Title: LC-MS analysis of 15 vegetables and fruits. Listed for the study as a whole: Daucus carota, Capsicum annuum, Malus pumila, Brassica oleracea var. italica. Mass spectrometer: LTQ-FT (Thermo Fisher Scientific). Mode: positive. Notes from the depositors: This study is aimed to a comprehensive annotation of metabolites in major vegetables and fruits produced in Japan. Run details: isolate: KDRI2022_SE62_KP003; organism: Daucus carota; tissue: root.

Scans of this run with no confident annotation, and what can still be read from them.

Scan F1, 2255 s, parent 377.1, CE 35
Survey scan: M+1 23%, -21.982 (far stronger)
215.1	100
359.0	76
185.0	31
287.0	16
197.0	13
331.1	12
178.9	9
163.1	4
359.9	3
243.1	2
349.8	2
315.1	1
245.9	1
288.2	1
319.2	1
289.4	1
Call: Ion formula probably C16H18NaO9+. The call may need more than this one scan.

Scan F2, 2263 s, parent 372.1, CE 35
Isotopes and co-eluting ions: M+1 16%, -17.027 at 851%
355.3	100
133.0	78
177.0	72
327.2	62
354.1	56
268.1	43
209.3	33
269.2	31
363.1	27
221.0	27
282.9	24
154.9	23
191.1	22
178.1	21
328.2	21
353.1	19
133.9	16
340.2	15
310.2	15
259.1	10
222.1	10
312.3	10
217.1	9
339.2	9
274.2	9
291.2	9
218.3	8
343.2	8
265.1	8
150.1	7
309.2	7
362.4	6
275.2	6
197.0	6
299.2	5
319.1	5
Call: Ion formula probably C16H22NO9+. The call may need more than this one scan.

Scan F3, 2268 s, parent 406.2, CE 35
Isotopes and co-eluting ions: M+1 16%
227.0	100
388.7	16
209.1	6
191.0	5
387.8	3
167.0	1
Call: Ion formula probably C18H32NO9+. The call may need more than this one scan.

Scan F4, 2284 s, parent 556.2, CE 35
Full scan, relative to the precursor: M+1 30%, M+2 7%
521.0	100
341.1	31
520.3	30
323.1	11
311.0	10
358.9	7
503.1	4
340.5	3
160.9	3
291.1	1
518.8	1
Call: Ion formula probably C26H38NO12+. The call may need more than this one scan.

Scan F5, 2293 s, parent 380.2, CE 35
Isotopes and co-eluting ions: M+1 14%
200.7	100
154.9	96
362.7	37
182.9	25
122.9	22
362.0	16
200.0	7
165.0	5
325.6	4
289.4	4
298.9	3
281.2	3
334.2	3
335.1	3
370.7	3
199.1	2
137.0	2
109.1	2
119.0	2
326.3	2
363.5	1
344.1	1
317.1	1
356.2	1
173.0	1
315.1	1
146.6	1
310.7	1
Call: Ion formula probably C16H30NO9+. The call may need more than this one scan.

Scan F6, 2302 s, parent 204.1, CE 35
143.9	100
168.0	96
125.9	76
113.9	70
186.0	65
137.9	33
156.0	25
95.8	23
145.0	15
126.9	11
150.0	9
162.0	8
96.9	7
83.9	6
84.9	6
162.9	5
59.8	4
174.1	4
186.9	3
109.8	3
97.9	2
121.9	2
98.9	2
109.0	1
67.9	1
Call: Ion formula probably C8H14NO5+. The call may need more than this one scan.

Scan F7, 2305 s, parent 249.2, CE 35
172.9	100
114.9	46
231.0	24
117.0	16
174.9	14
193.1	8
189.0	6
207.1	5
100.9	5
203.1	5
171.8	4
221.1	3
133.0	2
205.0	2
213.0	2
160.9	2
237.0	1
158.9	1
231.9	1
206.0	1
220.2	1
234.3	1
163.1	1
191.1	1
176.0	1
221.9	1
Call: Ion formula probably C13H29O4+. The call may need more than this one scan.

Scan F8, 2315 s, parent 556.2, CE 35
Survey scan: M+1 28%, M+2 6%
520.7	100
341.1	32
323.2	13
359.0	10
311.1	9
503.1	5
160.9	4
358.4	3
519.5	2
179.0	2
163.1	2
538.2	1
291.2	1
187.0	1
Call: Ion formula probably C26H38NO12+. The call may need more than this one scan.

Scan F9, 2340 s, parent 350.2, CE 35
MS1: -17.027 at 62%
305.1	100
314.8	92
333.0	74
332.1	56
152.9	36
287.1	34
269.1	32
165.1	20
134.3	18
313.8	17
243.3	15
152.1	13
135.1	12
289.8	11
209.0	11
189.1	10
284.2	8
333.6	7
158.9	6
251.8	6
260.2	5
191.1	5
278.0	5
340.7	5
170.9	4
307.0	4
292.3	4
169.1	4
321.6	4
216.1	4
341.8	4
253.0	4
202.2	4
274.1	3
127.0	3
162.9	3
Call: Ion formula probably C16H32NO7+. The call may need more than this one scan.

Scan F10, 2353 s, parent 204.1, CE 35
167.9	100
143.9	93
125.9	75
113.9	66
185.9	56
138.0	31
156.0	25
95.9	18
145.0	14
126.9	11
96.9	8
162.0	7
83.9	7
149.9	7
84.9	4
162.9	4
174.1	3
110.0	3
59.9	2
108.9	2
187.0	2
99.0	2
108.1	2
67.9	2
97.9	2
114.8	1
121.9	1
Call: Ion formula probably C8H14NO5+. The call may need more than this one scan.

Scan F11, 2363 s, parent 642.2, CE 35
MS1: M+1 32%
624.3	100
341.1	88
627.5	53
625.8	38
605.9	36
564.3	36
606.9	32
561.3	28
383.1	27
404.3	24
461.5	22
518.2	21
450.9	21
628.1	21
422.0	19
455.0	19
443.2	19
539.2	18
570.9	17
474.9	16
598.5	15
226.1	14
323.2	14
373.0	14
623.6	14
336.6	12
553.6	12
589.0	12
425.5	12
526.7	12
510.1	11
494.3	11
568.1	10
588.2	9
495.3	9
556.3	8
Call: Ion formula probably C29H40NO15+. The call may need more than this one scan.

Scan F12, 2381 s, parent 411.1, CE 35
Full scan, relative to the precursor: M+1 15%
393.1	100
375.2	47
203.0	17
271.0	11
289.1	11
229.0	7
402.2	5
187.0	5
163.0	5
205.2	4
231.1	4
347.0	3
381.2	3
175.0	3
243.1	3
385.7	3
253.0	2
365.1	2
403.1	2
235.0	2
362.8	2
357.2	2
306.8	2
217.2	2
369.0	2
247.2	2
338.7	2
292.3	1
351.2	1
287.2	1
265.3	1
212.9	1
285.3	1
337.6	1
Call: Ion formula probably C19H23O10+. The call may need more than this one scan.

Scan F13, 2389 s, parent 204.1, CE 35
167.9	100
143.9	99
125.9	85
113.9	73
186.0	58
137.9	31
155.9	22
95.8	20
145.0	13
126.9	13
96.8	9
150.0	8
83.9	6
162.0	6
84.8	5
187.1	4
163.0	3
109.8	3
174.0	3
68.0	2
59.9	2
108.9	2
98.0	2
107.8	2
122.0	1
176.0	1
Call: Ion formula probably C8H14NO5+. The call may need more than this one scan.

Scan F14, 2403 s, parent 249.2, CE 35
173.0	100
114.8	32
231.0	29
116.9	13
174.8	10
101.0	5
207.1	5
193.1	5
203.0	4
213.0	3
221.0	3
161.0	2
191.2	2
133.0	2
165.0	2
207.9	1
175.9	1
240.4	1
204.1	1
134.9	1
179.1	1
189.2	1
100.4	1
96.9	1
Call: Ion formula probably C13H29O4+. The call may need more than this one scan.

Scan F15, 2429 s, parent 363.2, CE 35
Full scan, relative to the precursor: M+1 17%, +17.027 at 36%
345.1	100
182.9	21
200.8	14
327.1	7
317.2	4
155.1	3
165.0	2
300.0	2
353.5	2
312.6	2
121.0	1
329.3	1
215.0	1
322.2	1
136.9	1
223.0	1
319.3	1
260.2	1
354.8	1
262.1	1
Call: Ion formula probably C16H27O9+. The call may need more than this one scan.
